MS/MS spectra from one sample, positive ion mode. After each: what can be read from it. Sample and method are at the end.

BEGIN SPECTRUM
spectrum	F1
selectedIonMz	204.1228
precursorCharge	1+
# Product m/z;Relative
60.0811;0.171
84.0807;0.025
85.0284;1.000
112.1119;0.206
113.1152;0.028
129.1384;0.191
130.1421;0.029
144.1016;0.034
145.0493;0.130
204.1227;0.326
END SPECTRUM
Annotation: [M]+ of C9H18NO4; a weak lead is Acetylcarnitine, CC(=O)OC(CC(=O)O)C[N+](C)(C)C or something close to it. Eluted at 0.3 min.
Peaks: 60.0811 C3H10N+; 85.0284 C4H5O2+; 112.1119 C7H14N+ (loss of C2H4O4); 145.0493 C6H9O4+ (loss of C3H9N); 204.1227 C9H18NO4+ precursor
Chance of each structure for C9H18NO4 [M+H]+: Acetylcarnitine, CC(=O)OC(CC(=O)O)C[N+](C)(C)C, p=0.30; none of these, p=0.70

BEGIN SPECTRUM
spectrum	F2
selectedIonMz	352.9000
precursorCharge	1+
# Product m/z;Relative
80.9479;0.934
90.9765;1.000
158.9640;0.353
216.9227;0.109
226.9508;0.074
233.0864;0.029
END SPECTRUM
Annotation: Reads as inorganic or metal-containing ion. Eluted at 0.3 min.

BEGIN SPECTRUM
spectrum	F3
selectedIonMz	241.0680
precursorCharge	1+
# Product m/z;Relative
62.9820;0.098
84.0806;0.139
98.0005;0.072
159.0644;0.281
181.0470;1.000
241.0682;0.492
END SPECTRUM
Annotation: Mass differences fit C2H4O2 to 181.0470. No formula scored well. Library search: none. Eluted at 0.3 min.

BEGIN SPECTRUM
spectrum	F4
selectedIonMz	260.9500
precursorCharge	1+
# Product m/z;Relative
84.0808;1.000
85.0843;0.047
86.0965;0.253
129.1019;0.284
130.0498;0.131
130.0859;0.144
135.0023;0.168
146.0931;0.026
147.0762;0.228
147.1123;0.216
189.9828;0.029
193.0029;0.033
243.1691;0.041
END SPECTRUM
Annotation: No formula scored well. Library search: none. Eluted at 0.3 min.

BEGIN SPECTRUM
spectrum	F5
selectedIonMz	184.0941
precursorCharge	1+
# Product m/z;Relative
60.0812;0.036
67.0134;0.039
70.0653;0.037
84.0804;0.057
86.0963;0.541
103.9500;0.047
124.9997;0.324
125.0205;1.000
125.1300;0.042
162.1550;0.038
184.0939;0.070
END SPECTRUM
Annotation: Ion formula probably C7H15NNaO3+. Eluted at 0.3 min.
Peaks: 84.0804 C5H10N+; 86.0963 C5H12N+ (loss of C2H3NaO3); 125.0205 C4H6NaO3+ (loss of C3H9N); 184.0939 C7H15NNaO3+ precursor
Chance of each structure for C7H16NO3 [M+Na]+: Carnitine, C[N+](C)(C)CC(O)CC(=O)O, p=0.30; none of these, p=0.70

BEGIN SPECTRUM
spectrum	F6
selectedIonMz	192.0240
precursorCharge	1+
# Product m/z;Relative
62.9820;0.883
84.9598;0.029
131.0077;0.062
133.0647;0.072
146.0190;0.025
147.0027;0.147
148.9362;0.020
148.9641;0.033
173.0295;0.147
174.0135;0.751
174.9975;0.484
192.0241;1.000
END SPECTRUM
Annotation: Mass differences fit NH3 to 174.9975, H2O to 174.0135, CH3NO to 147.0027, C5H7NO3 to 62.9820. No formula scored well. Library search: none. Eluted at 0.3 min.

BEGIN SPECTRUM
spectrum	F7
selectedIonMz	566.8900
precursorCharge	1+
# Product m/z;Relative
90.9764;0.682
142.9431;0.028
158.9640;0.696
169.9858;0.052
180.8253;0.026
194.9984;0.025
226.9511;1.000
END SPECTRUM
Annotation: Reads as inorganic or metal-containing ion. Eluted at 0.3 min.

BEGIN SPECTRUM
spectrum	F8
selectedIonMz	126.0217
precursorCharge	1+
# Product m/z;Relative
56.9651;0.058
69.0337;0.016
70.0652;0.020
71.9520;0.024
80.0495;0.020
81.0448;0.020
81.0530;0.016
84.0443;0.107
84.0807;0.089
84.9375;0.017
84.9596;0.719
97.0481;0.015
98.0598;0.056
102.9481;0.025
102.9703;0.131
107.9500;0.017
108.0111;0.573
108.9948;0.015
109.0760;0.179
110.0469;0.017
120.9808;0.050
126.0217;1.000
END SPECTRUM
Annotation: Best structure, with high confidence: Taurine, NCCS(=O)(=O)O (C2H7NO3S, [M+H]+). Eluted at 0.3 min.

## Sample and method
Sample origin: Rattus
Acquired on: Q Exactive
Preparation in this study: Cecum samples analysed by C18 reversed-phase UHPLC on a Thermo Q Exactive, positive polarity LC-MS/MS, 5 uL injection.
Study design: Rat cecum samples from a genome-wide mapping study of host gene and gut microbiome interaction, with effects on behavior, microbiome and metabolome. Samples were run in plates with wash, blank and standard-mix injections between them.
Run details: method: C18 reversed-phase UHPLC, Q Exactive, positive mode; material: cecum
Dataset: SEED - Rat Cecum
